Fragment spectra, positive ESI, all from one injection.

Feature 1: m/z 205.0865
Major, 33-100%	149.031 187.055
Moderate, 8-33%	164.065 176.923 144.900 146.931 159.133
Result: Ion formula probably C12H13O3+. A better scan would help confirm this. Some main peaks are unassigned, so the spectrum may be mixed. Retention time: 19.0 min.

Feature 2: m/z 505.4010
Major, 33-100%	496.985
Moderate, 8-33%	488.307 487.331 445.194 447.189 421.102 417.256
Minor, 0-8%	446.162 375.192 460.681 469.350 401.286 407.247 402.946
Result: Ion formula probably C30H53N2O4+. A better scan would help confirm this. Some main peaks are unassigned, so the spectrum may be mixed. Retention time: 19.1 min.

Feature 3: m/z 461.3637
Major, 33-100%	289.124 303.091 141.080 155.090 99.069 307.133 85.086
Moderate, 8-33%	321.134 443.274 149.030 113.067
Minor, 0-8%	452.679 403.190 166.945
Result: Ion formula probably C29H49O4+. A better scan would help confirm this. Some main peaks are unassigned, so the spectrum may be mixed. Retention time: 19.2 min.

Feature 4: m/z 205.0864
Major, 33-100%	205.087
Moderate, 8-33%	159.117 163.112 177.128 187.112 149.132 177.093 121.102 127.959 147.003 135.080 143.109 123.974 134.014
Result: Ion formula probably C12H13O3+. A better scan would help confirm this. Retention time: 19.4 min.

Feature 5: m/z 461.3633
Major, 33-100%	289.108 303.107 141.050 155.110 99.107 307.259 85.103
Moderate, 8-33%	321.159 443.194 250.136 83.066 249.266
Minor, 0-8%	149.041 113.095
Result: Ion formula probably C29H49O4+. A better scan would help confirm this. Some main peaks are unassigned, so the spectrum may be mixed. Retention time: 19.5 min.

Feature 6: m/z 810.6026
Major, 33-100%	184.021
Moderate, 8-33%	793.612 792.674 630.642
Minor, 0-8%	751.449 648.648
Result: Ion formula probably C46H85NO8P+. Retention time: 19.6 min.

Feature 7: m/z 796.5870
Major, 33-100%	796.585 [precursor] 184.040 [C11H6NO2+]
Moderate, 8-33%	753.494 737.485
Minor, 0-8%	655.526 673.520 [C38H74O7P+]
Result: Ion formula probably C45H83NO8P+. Retention time: 19.6 min.

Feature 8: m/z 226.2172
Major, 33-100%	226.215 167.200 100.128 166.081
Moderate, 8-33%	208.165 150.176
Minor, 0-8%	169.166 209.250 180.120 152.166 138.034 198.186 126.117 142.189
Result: Ion formula probably C14H28NO+. A better scan would help confirm this. Some main peaks are unassigned, so the spectrum may be mixed. Retention time: 19.8 min.

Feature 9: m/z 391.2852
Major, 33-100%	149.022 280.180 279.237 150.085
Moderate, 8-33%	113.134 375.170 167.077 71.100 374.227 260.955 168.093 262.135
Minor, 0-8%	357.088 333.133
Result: Ion formula probably C24H39O4+. Some main peaks are unassigned, so the spectrum may be mixed. Retention time: 19.8 min.

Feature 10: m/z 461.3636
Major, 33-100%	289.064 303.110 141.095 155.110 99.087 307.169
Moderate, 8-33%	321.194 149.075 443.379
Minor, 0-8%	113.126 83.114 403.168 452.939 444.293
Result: Ion formula probably C29H49O4+. A better scan would help confirm this. Some main peaks are unassigned, so the spectrum may be mixed. Retention time: 20.0 min.

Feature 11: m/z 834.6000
Major, 33-100%	184.029
Moderate, 8-33%	774.553
Minor, 0-8%	775.529 [C45H76O8P+ (C3H9N lost)] 773.617
Result: Ion formula probably C48H85NO8P+. A better scan would help confirm this. Retention time: 20.0 min.

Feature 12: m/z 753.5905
Major, 33-100%	570.524 694.517 [C38H74NNaO6P+ (C3H9N lost)]
Moderate, 8-33%	146.982 [C2H5NaO4P+]
Minor, 0-8%	530.532
Result: Probably SM 36:1;O2, C41H83N2O6P, as [M+Na]+. Retention time: 20.2 min.

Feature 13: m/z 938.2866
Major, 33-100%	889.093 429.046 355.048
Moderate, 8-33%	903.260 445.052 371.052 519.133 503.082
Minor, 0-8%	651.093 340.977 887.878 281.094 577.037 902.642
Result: Likely siloxane background ion. A better scan would help confirm this. Retention time: 20.3 min.

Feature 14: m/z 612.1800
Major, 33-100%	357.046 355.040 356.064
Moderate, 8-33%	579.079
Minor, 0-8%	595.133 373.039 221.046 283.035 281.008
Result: Likely siloxane background ion. A better scan would help confirm this. Retention time: 20.3 min.

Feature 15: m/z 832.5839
Major, 33-100%	649.519 146.982 [C2H5NaO4P+]
Moderate, 8-33%	773.513 [C43H75NaO8P+ (C3H9N lost)] 627.538
Minor, 0-8%	341.306 [C21H41O3+] 650.525 832.587 [precursor] 489.240 [C25H39NaO6P+]
Result: A weak lead: PC 38:4, C46H84NO8P, [M+Na]+. Retention time: 20.5 min.

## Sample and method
Mass spectrometer: LTQ Velos ETD
Study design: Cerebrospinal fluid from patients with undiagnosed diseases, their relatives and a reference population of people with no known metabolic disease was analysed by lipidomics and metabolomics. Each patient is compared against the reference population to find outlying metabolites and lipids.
Method: LC-MS/MS lipidomics, positive mode
Run type: pooled QC
Data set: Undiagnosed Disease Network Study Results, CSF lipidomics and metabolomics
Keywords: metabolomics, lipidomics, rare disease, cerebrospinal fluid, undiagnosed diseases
